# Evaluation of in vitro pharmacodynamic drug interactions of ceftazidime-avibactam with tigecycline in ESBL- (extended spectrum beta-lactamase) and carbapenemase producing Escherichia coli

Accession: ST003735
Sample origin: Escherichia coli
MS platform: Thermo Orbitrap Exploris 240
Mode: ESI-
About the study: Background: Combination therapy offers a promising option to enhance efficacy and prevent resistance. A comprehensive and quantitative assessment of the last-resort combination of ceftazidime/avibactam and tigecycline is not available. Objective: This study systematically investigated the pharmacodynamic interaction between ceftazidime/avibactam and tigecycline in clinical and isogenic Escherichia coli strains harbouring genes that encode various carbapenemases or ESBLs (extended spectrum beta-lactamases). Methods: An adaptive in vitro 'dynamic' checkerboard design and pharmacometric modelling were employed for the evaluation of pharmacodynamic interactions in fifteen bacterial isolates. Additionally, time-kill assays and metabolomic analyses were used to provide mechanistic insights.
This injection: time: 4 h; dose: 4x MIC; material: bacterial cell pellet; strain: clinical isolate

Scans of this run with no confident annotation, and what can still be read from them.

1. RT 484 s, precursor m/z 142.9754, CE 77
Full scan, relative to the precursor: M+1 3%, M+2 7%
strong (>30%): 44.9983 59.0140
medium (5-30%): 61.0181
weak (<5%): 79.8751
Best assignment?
Reads as salt cluster ion (C3H4O4K-). Estimated probability 0.97.

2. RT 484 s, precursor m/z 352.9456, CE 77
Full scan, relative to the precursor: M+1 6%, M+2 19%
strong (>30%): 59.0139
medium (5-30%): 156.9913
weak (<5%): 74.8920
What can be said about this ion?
Reads as salt cluster ion (C6H12O10PK2-). Estimated probability 0.94.

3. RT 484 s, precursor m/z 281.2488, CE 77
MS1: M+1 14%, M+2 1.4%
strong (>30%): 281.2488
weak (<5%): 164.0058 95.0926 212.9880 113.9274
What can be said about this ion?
Composition C18H33O2-; not identified further.
